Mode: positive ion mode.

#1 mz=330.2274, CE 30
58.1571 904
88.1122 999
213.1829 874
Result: Best ion formula, uncertain: C17H32NO5+. A better scan would help confirm this. The spectrum may be mixed. Retention time: 5.8 min.

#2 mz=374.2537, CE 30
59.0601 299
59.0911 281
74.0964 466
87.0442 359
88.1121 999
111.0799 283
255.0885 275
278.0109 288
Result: Best ion formula, uncertain: C19H36NO6+. A better scan would help confirm this. (p = 0.88) The spectrum may be mixed. Retention time: 5.8 min.
Peak formulas, by exact mass: 111.0799 = C7H11O+; 88.1121 = C5H14N+; 87.0442 = C4H7O2+; 74.0964 = C4H12N+

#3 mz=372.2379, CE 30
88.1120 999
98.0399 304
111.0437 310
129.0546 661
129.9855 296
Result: Best ion formula, uncertain: C19H34NO6+. A better scan would help confirm this. (p = 0.70) The spectrum may be mixed. Retention time: 5.8 min.
Peak formulas, by exact mass: 129.0546 = C6H9O3+; 111.0437 = C6H7O2+; 88.1120 = C5H14N+

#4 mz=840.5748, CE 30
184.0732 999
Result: Best ion formula, uncertain: C46H83NO10P+. (p = 0.81). Retention time: 5.8 min.
Peak formulas, by exact mass: 184.0732 = C5H15NO4P+
Possible structures for C46H83NO10P [M+H]+ (probability): CCCCCC=CCC1OC1CCCCCCCC(=O)OC(COC(=O)CCCCCCCCCCc1oc(CCC)c(C)c1C)COP(=O)(O)OCC[N+](C)(C)C (0.04); CCCCCC=CCC1OC1CCCCCCCC(=O)OC(COC(=O)CCCCCCCCc1oc(CCCCC)c(C)c1C)COP(=O)(O)OCC[N+](C)(C)C (0.04); CCCCCC=CCC1OC1CCCCCCCC(=O)OCC(COP(=O)(O)OCC[N+](C)(C)C)OC(=O)CCCCCCCCCCc1oc(CCC)c(C)c1C (0.04); CCCCCC1OC1CC=CCCCCCCCC(=O)OCC(COP(=O)(O)OCC[N+](C)(C)C)OC(=O)CCCCCCCCCCc1oc(CCC)c(C)c1C (0.03); not listed (0.85)

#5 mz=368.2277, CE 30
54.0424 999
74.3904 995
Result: Best ion formula, uncertain: C16H34NO8+. This ion alone may not settle the call. The spectrum may be mixed. Retention time: 5.8 min.

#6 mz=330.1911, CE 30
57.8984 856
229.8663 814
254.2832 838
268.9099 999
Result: Best ion formula, uncertain: C16H28NO6+. A better scan would help confirm this. Much of the strong signal is not assigned to this ion. The spectrum may be mixed. Retention time: 5.8 min.

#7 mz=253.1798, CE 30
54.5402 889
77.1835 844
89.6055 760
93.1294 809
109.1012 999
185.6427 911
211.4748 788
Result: Best ion formula, uncertain: C15H25O3+. A better scan would help confirm this. Much of the strong signal is not assigned to this ion. The spectrum may be mixed. Retention time: 5.8 min.

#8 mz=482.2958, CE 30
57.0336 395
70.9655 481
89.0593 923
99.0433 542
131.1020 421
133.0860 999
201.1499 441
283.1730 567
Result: Composition C22H44NO10+; not identified further. A better scan would help confirm this. (p = 0.95) The spectrum may be mixed. Retention time: 5.8 min.
Peak formulas, by exact mass: 201.1499 = C14H19N+•; 133.0860 = C6H13O3+; 99.0433 = C5H7O2+; 89.0593 = C4H9O2+; 57.0336 = C3H5O+

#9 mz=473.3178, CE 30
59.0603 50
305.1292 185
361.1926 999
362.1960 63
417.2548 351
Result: Best ion formula, uncertain: C29H46O3P+. (p = 0.72). Retention time: 5.8 min.
Peak formulas, by exact mass: 417.2548 = C25H38O3P+ (C4H8 lost); 361.1926 = C21H30O3P+; 305.1292 = C17H22O3P+
Possible structures for C29H45O3P [M+H]+ (probability): CC(C)(C)c1ccc(OP(C)(=O)Oc2ccc(C(C)(C)C)cc2C(C)(C)C)c(C(C)(C)C)c1 (0.30); bis(2,4-ditert-butylphenyl) methyl phosphite, COP(Oc1ccc(C(C)(C)C)cc1C(C)(C)C)Oc1ccc(C(C)(C)C)cc1C(C)(C)C (0.11); Cc1cc(C(C)(C)C)c(OP(O)Oc2ccc(C(C)(C)C)cc2C(C)(C)C)c(C(C)(C)C)c1 (0.04); Cc1cc(C(C)(C)C)cc(C(C)(C)C)c1OP(O)Oc1ccc(C(C)(C)C)cc1C(C)(C)C (0.03); not listed (0.52)

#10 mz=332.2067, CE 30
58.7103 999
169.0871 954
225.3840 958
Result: Best ion formula, uncertain: C16H30NO6+. A better scan would help confirm this. Much of the strong signal is not assigned to this ion. Retention time: 5.8 min.

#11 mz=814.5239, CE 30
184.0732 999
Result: Best ion formula, uncertain: C43H77NO11P+. Class: Glycerophospholipids. (p = 0.68) The spectrum may be mixed. Retention time: 5.8 min.
Peak formulas, by exact mass: 184.0732 = C5H15NO4P+

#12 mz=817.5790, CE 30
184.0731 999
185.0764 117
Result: Likely the lipid PC 36:3;O2 (C44H82NO10P, [M+H]+). What was isolated is the M+1 isotope of that ion. (p = 0.75). Retention time: 5.8 min.

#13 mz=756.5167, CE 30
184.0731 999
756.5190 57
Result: A weak lead: PS 35:2, C41H76NO10P, [M+H-H2O]+. (p = 0.55). Retention time: 5.8 min.
Peak formulas, by exact mass: 756.5190 = C41H75NO9P+ precursor; 184.0731 = C5H15NO4P+

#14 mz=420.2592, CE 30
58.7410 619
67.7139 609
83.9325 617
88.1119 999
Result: Composition C20H38NO8+; not identified further. A better scan would help confirm this. Much of the strong signal is not assigned to this ion. Retention time: 5.8 min.

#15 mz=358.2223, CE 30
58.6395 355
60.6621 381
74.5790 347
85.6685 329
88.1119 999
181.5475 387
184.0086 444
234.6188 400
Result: Best ion formula, uncertain: C18H32NO6+. A better scan would help confirm this. Much of the strong signal is not assigned to this ion. The spectrum may be mixed. Retention time: 5.8 min.

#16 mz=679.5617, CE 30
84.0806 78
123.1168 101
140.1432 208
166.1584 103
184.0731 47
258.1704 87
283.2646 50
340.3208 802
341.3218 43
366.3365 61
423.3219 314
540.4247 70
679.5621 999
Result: Ion C40H75N2O6+, likely [M+H]+ of C40H74N2O6; structure open. (p = 0.72). Retention time: 5.8 min.
Peak formulas, by exact mass: 679.5621 = C40H75N2O6+ precursor; 540.4247 = C31H58NO6+; 423.3219 = C24H43N2O4+; 366.3365 = C23H44NO2+; 340.3208 = C21H42NO2+; 258.1704 = C13H24NO4+; 166.1584 = C11H20N+; 140.1432 = C9H18N+; 123.1168 = C9H15+; 84.0806 = C5H10N+

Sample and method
Source: Caenorhabditis elegans
MS platform: Thermo Orbitrap ID-X Tribrid
Sample metadata: genotype: osm-8(dr170) ptr-23(dr180) double mutant; method: positive mode lipidomics, C18; medium: NGM plates with OP50, 51 mM NaCl; material: whole worms (day 1 adults); time: day 1 adult; chromatography: Reversed phase; Thermo Accucore Vanquish C18+ UHPLC (100 x 2.1mm, 1.5um)
Project: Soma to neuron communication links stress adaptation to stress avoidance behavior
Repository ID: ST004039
